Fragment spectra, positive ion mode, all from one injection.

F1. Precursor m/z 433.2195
417.2646/58% 417.2167/68% 377.2305/100%[C20H34NaO5+ (C2O2 lost)] 335.1828/41%[C17H28NaO5+ (C5H6O2 lost)] 251.1257/40%[C12H20NaO4+] 235.0950/38%[C11H16NaO4+] 233.0802/52%[C13H13O4+] 181.0499/75%[C9H9O4+] 167.0699/84%[C9H11O3+] 165.0902/39%[C10H13O2+] 161.0965/35%[C11H13O+] 149.0595/35%[C9H9O2+] 135.0802/40%[C9H11O+] 125.0964/69% 123.0436/43%[C7H7O2+] 121.0649/41%[C8H9O+] 111.0806/40%[C7H11O+] 109.0649/41%[C7H9O+] 107.0856/46%[C8H11+] 99.0441/47%[C5H7O2+] 95.0857/41%[C7H11+] 93.0702/35%[C7H9+]
Interpretation: Ion formula probably C22H34NaO7+. Confidence 0.63. RT 222 s.

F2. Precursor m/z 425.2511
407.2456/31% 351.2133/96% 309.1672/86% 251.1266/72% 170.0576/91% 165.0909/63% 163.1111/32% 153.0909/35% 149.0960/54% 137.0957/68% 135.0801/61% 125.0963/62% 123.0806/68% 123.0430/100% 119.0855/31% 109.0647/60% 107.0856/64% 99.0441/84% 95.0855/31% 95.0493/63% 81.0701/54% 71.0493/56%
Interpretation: Low-mass fragments fit 149.0960 C10H13O+, 119.0855 C9H11+, 109.0647 C7H9O+, 107.0856 C8H11+, 99.0441 C5H7O2+, 95.0855 C7H11+, 95.0493 C6H7O+, 81.0701 C6H9+, 71.0493 C4H7O+. RT 215 s.

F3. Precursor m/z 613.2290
417.1548/24%[C22H25O8+] 387.1443/13%[C21H23O7+] 385.1280/5%[C21H21O7+] 235.0968/5%[C13H15O4+] 233.0826/8% 205.0865/6%[C12H13O3+] 189.1277/4%[C13H17O+] 184.0735/5% 181.0496/31%[C9H9O4+] 173.0599/24%[C11H9O2+] 168.0741/4% 167.0704/100%[C9H11O3+] 145.0651/4%[C10H9O+] 137.0598/13%[C8H9O2+] 117.0698/4%[C9H9+] 107.0856/4%[C8H11+] 107.0493/5%[C7H7O+] 89.0598/7%[C4H9O2+] 87.0441/5%[C4H7O2+] 83.0494/8%[C5H7O+] 81.0337/10%[C5H5O+] 79.0544/6%[C6H7+]
Interpretation: Ion formula probably C32H37O12+. Confidence 0.58. RT 218 s.

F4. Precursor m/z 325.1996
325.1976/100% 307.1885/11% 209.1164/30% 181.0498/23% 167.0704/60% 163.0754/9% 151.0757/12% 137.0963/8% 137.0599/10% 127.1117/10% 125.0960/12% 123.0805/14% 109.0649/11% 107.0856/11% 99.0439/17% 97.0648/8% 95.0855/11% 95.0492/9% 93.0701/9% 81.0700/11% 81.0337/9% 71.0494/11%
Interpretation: Ranked ion formulas (unconfirmed): C18H29O5+ (96% of fragment height). If C18H29O5+: fragments: 209.1164 C12H17O3+, 181.0498 C9H9O4+, 167.0704 C9H11O3+, 163.0754 C10H11O2+, 151.0757 C9H11O2+, 137.0963 C9H13O+, 137.0599 C8H9O2+, 127.1117 C8H15O+, 109.0649 C7H9O+, 107.0856 C8H11+, 99.0439 C5H7O2+, 97.0648 C6H9O+, 95.0855 C7H11+, 95.0492 C6H7O+, 93.0701 C7H9+, 81.0700 C6H9+, 81.0337 C5H5O+, 71.0494 C4H7O+. Precursor loses H2O to 307.1885. RT 222 s.

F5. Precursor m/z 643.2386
417.1536/7%[C22H25O8+] 385.1267/8%[C21H21O7+] 233.0804/7%[C13H13O4+] 181.0496/39%[C9H9O4+] 173.0598/17%[C11H9O2+] 169.0500/7%[C8H9O4+] 167.0705/63%[C9H11O3+] 151.0391/100%[C8H7O3+] 137.0598/9%[C8H9O2+] 133.0861/12% 131.0860/5%[C10H11+] 117.0699/5%[C9H9+] 107.0491/7%[C7H7O+] 95.0493/9%[C6H7O+] 93.0698/6%[C7H9+] 91.0543/7%[C7H7+] 89.0598/26%[C4H9O2+] 87.0442/6%[C4H7O2+] 83.0492/11%[C5H7O+] 81.0701/6%[C6H9+] 81.0337/18%[C5H5O+] 79.0544/11%[C6H7+]
Interpretation: C33H39O13+; most likely C33H38O13 as [M+H]+. No structure assigned. Likely class: Tannins. Confidence 0.79. RT 222 s.

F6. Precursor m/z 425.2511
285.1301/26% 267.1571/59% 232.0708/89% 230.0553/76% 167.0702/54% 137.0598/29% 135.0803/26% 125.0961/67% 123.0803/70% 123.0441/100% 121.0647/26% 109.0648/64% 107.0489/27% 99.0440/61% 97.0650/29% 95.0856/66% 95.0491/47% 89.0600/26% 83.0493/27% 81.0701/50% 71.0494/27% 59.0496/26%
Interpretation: Ranked ion formulas (unconfirmed): C21H38NaO7+ (100% of fragment height). Low-mass fragments fit 135.0803 C9H11O+, 123.0441 C7H7O2+, 121.0647 C8H9O+, 109.0648 C7H9O+, 99.0440 C5H7O2+, 97.0650 C6H9O+, 95.0856 C7H11+, 95.0491 C6H7O+, 89.0600 C4H9O2+, 83.0493 C5H7O+, 81.0701 C6H9+, 71.0494 C4H7O+, 59.0496 C3H7O+. Often a marker: 89.0600 (polyethylene glycol unit); isomers are possible. RT 215 s.

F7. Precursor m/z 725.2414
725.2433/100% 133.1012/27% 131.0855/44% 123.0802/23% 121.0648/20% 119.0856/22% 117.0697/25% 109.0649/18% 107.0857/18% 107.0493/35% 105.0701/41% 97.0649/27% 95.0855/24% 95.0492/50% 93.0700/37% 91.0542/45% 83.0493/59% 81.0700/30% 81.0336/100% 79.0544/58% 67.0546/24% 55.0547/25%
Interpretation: Ranked ion formulas (unconfirmed): C37H41O15+ (100% of fragment height); C35H42NaO15+ (100% of fragment height). Low-mass fragments fit 131.0855 C10H11+, 121.0648 C8H9O+, 119.0856 C9H11+, 117.0697 C9H9+, 109.0649 C7H9O+, 107.0857 C8H11+, 107.0493 C7H7O+, 105.0701 C8H9+, 97.0649 C6H9O+, 95.0855 C7H11+, 95.0492 C6H7O+, 93.0700 C7H9+, 91.0542 C7H7+, 83.0493 C5H7O+, 81.0700 C6H9+, 81.0336 C5H5O+, 79.0544 C6H7+, 67.0546 C5H7+, 55.0547 C4H7+. Often a marker: 91.0542 (benzyl or tropylium); isomers are possible. RT 220 s.

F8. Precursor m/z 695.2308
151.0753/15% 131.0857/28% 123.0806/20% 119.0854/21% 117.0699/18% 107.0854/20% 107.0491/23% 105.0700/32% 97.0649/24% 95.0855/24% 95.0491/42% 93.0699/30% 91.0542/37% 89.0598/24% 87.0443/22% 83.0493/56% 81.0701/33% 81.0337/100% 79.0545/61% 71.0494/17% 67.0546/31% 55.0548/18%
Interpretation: Ranked ion formulas (unconfirmed): C36H39O14+ (100% of fragment height). Low-mass fragments fit 131.0857 C10H11+, 119.0854 C9H11+, 117.0699 C9H9+, 107.0854 C8H11+, 107.0491 C7H7O+, 105.0700 C8H9+, 97.0649 C6H9O+, 95.0855 C7H11+, 95.0491 C6H7O+, 93.0699 C7H9+, 91.0542 C7H7+, 89.0598 C4H9O2+, 87.0443 C4H7O2+, 83.0493 C5H7O+, 81.0701 C6H9+, 81.0337 C5H5O+, 79.0545 C6H7+, 71.0494 C4H7O+, 67.0546 C5H7+, 55.0548 C4H7+. Often a marker: 91.0542 (benzyl or tropylium), 89.0598 (polyethylene glycol unit); isomers are possible. RT 222 s.

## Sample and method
MS platform: Q Exactive
Method: C18 RP-UHPLC Q Exactive positive
Run type: blank
Dataset: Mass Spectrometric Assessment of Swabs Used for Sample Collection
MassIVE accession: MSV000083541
